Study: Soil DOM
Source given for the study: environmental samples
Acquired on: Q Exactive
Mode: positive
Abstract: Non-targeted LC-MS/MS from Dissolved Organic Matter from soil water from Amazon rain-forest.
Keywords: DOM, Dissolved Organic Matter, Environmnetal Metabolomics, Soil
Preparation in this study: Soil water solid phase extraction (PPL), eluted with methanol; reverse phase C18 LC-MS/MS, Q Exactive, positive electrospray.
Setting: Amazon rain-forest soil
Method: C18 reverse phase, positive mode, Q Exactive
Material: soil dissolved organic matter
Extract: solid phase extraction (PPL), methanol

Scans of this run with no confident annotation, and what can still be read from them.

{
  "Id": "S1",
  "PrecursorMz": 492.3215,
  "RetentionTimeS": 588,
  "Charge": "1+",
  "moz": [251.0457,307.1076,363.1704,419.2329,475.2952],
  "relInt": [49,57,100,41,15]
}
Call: Tentatively bis(2,4-ditert-butylphenyl) hydrogen phosphate, CC(C)(C)c1ccc(OP(=O)(O)Oc2ccc(C(C)(C)C)cc2C(C)(C)C)c(C(C)(C)C)c1 (C28H43O4P, [M+NH4]+). (p = 0.64).
Peak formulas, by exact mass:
- m/z 251.0457 C12H12O4P+
- m/z 307.1076 C16H20O4P+ (loss of C12H27N)
- m/z 363.1704 C20H28O4P+ (loss of C8H19N)
- m/z 419.2329 C24H36O4P+ (loss of C4H11N)
- m/z 475.2952 C28H44O4P+ (loss of NH3)
Ranked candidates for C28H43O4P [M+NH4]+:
- bis(2,4-ditert-butylphenyl) hydrogen phosphate, CC(C)(C)c1ccc(OP(=O)(O)Oc2ccc(C(C)(C)C)cc2C(C)(C)C)c(C(C)(C)C)c1: 64%
- bis(2,6-ditert-butylphenyl) hydrogen phosphate, CC(C)(C)c1cccc(C(C)(C)C)c1OP(=O)(O)Oc1c(C(C)(C)C)cccc1C(C)(C)C: 4%
- bis(3,5-ditert-butylphenyl) hydrogen phosphate, CC(C)(C)c1cc(OP(=O)(O)Oc2cc(C(C)(C)C)cc(C(C)(C)C)c2)cc(C(C)(C)C)c1: 3%
- other: 29%

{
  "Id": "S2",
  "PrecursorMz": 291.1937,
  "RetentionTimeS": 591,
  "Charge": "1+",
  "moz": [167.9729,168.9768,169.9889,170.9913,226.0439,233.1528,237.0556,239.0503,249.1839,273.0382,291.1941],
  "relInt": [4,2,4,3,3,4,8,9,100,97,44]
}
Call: Ion formula C18H27O3+; adduct and structure open. A better scan would help confirm this. (p = 0.97).
Peak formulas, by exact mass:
- m/z 249.1839 C16H25O2+ (loss of C2H2O)
- m/z 291.1941 precursor

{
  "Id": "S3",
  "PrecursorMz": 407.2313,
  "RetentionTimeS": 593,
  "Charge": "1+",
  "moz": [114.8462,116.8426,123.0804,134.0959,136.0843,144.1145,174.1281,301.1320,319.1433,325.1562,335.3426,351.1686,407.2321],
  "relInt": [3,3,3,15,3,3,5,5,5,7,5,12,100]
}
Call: C25H31N2O3+; most likely C25H30N2O3 as [M+H]+. No structure assigned. (p = 0.79).
Peak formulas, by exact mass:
- m/z 123.0804 C8H11O+
- m/z 134.0959 C9H12N+
- m/z 319.1433 C20H19N2O2+ (loss of C5H12O)
- m/z 325.1562 C24H21O+ (loss of CH10N2O2)
- m/z 351.1686 C21H23N2O3+ (loss of C4H8)
- m/z 407.2321 precursor

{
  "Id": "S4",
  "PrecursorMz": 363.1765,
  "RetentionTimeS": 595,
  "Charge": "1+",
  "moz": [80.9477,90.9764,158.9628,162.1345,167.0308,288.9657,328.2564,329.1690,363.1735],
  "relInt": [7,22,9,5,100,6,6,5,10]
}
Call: Ion formula probably C18H28NaO6+. This ion alone may not settle the call. (p = 0.77).
Peak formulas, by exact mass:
- m/z 167.0308 C6H8NaO4+ (loss of C12H20O2)
- m/z 363.1735 precursor

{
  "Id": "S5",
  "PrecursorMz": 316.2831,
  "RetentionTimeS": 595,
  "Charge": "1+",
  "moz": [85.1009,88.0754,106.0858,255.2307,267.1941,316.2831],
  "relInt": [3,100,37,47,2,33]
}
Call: [M+H]+ of C18H37NO3; probably N,N-bis(2-hydroxyethyl)tetradecanamide, CCCCCCCCCCCCCC(=O)N(CCO)CCO or a near isomer. (p = 0.72).
Peak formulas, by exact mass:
- m/z 88.0754 C4H10NO+
- m/z 106.0858 C4H12NO2+
- m/z 255.2307 C16H31O2+ (loss of C2H7NO)
- m/z 316.2831 precursor
Ranked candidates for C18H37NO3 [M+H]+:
- N,N-bis(2-hydroxyethyl)tetradecanamide, CCCCCCCCCCCCCC(=O)N(CCO)CCO: 72%
- other: 28%

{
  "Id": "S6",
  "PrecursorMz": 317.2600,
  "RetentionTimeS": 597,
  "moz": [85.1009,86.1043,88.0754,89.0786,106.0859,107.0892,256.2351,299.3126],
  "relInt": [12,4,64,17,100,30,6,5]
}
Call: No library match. Formula: undetermined. Fragments with one fitting formula: 106.0859 C4H12NO2+, 88.0754 C4H10NO+, 85.1009 C6H13+.

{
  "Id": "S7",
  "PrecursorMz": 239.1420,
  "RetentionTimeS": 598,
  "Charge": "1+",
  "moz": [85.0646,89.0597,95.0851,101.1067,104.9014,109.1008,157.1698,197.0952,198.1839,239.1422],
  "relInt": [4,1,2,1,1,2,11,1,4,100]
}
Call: Ion formula probably C17H19O+.

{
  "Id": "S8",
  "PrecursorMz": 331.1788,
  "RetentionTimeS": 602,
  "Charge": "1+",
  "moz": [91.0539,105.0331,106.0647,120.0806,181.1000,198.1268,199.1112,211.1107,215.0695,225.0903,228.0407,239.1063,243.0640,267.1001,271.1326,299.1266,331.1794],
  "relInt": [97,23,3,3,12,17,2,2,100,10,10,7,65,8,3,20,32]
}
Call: Ion formula probably C22H23N2O+.

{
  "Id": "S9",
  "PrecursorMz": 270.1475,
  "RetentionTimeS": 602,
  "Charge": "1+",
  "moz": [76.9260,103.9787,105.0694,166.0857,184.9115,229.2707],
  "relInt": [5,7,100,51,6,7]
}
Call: C17H20NO2+; most likely C17H19NO2 as [M+H]+. No structure assigned. (p = 0.70).
Peak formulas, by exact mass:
- m/z 105.0694 C8H9+ (loss of C9H11NO2)
- m/z 166.0857 C9H12NO2+ (loss of C8H8)

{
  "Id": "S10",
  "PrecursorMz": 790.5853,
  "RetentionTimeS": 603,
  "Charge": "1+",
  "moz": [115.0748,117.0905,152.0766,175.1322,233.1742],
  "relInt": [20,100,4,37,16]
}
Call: [M+NH4]+ of C39H80O14, probably CC(O)COC(C)COC(C)COC(C)COC(C)COC(C)COC(C)COC(C)COC(C)COC(C)COC(C)COC(C)COC(C)CO. Likely class: Organooxygen compounds. (p = 0.75).
Peak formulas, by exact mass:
- m/z 115.0748 C6H11O2+
- m/z 117.0905 C6H13O2+
- m/z 175.1322 C9H19O3+
- m/z 233.1742 C12H25O4+
Ranked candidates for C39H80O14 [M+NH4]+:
- CC(O)COC(C)COC(C)COC(C)COC(C)COC(C)COC(C)COC(C)COC(C)COC(C)COC(C)COC(C)COC(C)CO: 75%
- other: 25%

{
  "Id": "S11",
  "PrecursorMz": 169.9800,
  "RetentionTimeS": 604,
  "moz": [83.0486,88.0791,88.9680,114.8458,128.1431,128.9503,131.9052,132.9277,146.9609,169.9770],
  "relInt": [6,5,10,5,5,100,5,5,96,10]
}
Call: Reads as inorganic or metal-containing ion. (p = 0.80)

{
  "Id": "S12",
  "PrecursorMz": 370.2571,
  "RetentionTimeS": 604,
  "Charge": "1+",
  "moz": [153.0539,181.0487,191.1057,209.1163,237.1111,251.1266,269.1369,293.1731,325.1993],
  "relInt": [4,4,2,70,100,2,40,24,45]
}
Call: Ion formula probably C20H36NO5+. (p = 0.58).
Peak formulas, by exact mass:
- m/z 209.1163 C12H17O3+ (loss of C8H19NO2)
- m/z 269.1369 C14H21O5+ (loss of C6H15N)
- m/z 293.1731 C17H25O4+ (loss of C3H11NO)
- m/z 325.1993 C18H29O5+ (loss of C2H7N)

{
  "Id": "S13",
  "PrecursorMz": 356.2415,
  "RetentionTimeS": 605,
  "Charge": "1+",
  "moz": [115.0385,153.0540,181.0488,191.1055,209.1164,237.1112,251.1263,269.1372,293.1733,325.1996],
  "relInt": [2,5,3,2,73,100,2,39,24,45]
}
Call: Ion formula probably C19H34NO5+. This ion alone may not settle the call. (p = 0.62).
Peak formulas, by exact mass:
- m/z 153.0540 C8H9O3+
- m/z 209.1164 C12H17O3+ (loss of C7H17NO2)
- m/z 269.1372 C14H21O5+ (loss of C5H13N)
- m/z 293.1733 C17H25O4+ (loss of C2H9NO)
- m/z 325.1996 C18H29O5+ (loss of CH5N)

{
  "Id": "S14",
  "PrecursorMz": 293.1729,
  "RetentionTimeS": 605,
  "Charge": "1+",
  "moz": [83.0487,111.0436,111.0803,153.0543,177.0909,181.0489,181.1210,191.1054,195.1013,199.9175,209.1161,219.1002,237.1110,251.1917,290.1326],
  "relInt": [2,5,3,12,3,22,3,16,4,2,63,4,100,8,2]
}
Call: C17H25O4+; most likely C17H24O4 as [M+H]+. No structure assigned. (p = 0.83).
Peak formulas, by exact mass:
- m/z 111.0436 C6H7O2+ (loss of C11H18O2)
- m/z 153.0543 C8H9O3+ (loss of C9H16O)
- m/z 181.0489 C9H9O4+ (loss of C8H16)
- m/z 191.1054 C12H15O2+ (loss of C5H10O2)
- m/z 209.1161 C12H17O3+ (loss of C5H8O)
- m/z 237.1110 C13H17O4+ (loss of C4H8)

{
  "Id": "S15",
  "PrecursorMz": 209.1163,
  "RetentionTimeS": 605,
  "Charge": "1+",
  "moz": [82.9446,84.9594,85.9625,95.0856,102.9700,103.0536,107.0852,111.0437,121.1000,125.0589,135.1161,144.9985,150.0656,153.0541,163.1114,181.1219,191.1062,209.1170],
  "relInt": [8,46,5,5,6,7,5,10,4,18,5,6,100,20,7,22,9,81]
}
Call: Ion formula C12H17O3+; adduct and structure open. A better scan would help confirm this.

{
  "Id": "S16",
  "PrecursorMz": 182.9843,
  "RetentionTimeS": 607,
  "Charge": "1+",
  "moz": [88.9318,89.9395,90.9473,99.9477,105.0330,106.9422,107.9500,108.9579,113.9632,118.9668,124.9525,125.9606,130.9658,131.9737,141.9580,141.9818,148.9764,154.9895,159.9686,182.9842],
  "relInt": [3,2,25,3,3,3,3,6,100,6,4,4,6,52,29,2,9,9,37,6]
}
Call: Probably not a sample metabolite as such: iron adduct ion, FeC5H7N2O2+. (p = 0.91)
